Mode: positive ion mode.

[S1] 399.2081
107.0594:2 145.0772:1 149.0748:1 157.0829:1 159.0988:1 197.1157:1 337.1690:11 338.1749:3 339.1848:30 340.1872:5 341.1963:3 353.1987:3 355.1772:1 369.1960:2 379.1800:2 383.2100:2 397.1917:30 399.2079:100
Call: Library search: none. Formula candidates: C17H37O6P2+ (score 0.17, explains 55%); C22H33NaO3P+ (score 0.09, explains 55%). RT 3.7 min.

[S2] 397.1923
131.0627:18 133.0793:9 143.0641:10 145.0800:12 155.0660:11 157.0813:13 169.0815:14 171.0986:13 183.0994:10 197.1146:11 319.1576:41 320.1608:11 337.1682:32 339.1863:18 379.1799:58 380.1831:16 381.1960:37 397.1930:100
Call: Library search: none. No formula scored well. Losses from the precursor: H2O to 379.1799. RT 3.8 min.

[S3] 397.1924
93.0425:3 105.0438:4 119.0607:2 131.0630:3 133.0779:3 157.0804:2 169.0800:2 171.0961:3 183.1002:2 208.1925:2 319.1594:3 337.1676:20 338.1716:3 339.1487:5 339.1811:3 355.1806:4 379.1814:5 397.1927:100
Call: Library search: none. No formula scored well. Losses from the precursor: H2O to 379.1814, C2H2O to 355.1806. By mass alone: 119.0607 C7H7N2+. RT 3.6 min.

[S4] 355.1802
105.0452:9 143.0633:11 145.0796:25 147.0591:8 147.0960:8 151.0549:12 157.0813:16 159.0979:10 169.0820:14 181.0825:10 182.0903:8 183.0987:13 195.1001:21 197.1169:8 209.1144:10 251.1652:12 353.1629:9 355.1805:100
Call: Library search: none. No formula scored well. By mass alone: 105.0452 C6H5N2+. RT 3.8 min.

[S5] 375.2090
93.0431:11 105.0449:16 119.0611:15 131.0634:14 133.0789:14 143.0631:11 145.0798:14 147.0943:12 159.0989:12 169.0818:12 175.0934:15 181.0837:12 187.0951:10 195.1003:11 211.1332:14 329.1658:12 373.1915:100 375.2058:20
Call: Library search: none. No formula scored well. Losses from the precursor: C2H6O to 329.1658. By mass alone: 105.0449 C6H5N2+. RT 3.7 min.

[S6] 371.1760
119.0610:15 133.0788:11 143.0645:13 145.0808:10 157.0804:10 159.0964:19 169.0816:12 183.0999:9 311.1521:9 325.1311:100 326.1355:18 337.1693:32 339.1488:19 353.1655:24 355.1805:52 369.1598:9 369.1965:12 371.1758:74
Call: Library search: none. No formula scored well. Losses from the precursor: H2O to 353.1655, CH4O to 339.1488. By mass alone: 119.0610 C7H7N2+. RT 3.8 min.

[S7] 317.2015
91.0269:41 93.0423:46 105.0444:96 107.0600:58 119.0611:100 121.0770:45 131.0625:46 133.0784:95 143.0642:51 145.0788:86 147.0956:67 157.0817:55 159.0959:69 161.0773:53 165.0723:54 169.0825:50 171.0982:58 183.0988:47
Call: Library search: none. No formula scored well. By mass alone: 107.0600 C6H7N2+, 105.0444 C6H5N2+. RT 3.6 min.

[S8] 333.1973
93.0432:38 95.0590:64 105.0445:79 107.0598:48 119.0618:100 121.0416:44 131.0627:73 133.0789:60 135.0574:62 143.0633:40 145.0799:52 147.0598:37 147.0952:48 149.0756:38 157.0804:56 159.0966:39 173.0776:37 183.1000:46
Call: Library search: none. No formula scored well. By mass alone: 107.0598 C6H7N2+, 105.0445 C6H5N2+. RT 3.8 min.

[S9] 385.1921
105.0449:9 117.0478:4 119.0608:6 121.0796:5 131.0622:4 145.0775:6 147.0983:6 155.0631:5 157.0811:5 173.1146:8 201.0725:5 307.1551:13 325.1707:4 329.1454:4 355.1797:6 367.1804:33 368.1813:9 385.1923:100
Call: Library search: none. No formula scored well. Losses from the precursor: H2O to 367.1804, CH2O to 355.1797, C2H4O2 to 325.1707. By mass alone: 119.0608 C7H7N2+, 105.0449 C6H5N2+. RT 3.6 min.

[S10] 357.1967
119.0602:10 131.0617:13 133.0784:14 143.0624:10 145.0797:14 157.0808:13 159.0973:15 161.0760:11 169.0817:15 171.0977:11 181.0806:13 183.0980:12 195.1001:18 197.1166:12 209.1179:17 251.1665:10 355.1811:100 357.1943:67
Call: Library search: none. No formula scored well. By mass alone: 119.0602 C7H7N2+. RT 3.8 min.

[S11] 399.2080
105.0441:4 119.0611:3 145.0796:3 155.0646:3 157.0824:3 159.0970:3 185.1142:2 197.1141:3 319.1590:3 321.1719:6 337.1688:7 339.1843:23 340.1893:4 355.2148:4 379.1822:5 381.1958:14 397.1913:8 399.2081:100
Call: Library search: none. No formula scored well. Losses from the precursor: H2O to 381.1958. RT 3.9 min.

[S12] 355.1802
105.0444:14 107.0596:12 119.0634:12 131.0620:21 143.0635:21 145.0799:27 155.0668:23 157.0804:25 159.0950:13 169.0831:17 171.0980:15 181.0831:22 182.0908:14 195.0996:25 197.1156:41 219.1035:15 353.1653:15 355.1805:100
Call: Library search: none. No formula scored well. By mass alone: 105.0444 C6H5N2+. RT 3.9 min.

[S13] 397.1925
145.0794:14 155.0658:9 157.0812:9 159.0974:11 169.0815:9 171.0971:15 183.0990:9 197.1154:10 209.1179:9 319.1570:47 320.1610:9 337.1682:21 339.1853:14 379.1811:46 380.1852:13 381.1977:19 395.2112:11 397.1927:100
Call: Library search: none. No formula scored well. Losses from the precursor: H2O to 379.1811. RT 3.8 min.

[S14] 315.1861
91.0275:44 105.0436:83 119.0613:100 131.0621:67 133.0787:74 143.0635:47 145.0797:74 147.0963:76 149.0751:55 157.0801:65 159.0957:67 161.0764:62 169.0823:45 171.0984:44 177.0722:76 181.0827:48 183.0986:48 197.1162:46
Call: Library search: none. No formula scored well. RT 3.7 min.

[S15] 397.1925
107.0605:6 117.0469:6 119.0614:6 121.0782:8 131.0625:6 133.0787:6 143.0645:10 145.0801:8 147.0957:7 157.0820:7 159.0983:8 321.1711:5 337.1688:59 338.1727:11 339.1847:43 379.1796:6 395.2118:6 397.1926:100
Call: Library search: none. Formula candidates: C17H35O6P2+ (score 0.15, explains 40%). By mass alone: 107.0605 C6H7N2+. RT 3.7 min.

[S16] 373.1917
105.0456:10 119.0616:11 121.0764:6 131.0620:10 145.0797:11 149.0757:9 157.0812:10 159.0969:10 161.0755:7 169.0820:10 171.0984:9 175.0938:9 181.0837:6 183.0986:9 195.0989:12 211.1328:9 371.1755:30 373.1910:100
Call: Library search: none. No formula scored well. By mass alone: 121.0764 C7H9N2+. RT 3.6 min.

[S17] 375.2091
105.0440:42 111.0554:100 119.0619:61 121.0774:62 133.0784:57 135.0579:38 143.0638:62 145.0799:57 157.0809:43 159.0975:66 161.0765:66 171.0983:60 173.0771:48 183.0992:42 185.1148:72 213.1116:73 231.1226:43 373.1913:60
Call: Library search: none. No formula scored well. By mass alone: 111.0554 C5H7N2O+. RT 3.9 min.

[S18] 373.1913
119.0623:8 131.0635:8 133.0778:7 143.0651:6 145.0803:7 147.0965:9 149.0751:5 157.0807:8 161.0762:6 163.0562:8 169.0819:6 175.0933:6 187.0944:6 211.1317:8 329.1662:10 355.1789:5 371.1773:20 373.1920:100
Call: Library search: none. No formula scored well. Losses from the precursor: H2O to 355.1789. RT 3.6 min.

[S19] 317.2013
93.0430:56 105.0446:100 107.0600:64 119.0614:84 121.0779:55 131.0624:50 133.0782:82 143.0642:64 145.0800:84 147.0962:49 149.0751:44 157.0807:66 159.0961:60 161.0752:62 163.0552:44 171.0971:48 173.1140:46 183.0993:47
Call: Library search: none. No formula scored well. By mass alone: 107.0600 C6H7N2+, 105.0446 C6H5N2+. RT 3.8 min.

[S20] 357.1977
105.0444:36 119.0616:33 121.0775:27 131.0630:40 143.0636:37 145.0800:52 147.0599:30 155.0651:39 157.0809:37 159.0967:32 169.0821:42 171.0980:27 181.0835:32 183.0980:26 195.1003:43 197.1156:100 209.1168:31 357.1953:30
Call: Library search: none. No formula scored well. By mass alone: 105.0444 C6H5N2+. RT 3.8 min.

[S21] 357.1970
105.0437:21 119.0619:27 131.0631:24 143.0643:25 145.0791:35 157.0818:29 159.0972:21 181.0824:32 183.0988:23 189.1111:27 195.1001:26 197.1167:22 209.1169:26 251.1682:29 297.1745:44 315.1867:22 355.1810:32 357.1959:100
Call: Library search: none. No formula scored well. Losses from the precursor: C2H2O to 315.1867, C2H4O2 to 297.1745. RT 3.6 min.

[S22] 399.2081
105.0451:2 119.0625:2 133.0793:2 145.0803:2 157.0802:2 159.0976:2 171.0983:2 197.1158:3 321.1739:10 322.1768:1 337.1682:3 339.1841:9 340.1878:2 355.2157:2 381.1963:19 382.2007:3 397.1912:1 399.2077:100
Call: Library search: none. No formula scored well. Losses from the precursor: H2O to 381.1963. By mass alone: 105.0451 C6H5N2+. RT 3.9 min.

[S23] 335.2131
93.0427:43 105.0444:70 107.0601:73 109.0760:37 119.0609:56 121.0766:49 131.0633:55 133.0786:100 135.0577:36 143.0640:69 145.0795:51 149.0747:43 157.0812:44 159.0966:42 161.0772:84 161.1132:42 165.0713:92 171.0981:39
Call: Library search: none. No formula scored well. By mass alone: 121.0766 C7H9N2+, 119.0609 C7H7N2+, 109.0760 C6H9N2+, 107.0601 C6H7N2+, 105.0444 C6H5N2+. RT 3.6 min.

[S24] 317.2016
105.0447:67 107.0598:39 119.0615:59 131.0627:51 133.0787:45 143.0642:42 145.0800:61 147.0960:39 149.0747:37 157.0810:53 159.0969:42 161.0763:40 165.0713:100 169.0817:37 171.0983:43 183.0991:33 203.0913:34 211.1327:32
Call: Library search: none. No formula scored well. By mass alone: 107.0598 C6H7N2+, 105.0447 C6H5N2+. RT 3.6 min.

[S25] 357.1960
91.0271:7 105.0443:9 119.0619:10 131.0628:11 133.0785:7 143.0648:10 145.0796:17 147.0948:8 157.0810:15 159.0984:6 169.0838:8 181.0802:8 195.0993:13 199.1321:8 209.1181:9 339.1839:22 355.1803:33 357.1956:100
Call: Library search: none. Formula candidates: C16H29N4O3S+ (score 0.08, explains 40%). Losses from the precursor: H2O to 339.1839. By mass alone: 105.0443 C6H5N2+. RT 3.6 min.

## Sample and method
Organism or sample type: Sarcophyton glaucum
Mass spectrometer: maXis
Study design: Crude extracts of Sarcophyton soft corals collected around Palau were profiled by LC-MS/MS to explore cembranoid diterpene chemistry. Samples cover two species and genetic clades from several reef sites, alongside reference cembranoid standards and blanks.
Setting: Wonder Channel
Material: soft coral crude extract
Latitude and longitude as deposited: 7.18 N, 134.36 E
Extract: dichloromethane-methanol (1:1)
Strain: S. glaucum clade F
Method: C18 reverse phase, ESI positive, maXis
Data set: Sarcophyton coral samples from Palau
Repository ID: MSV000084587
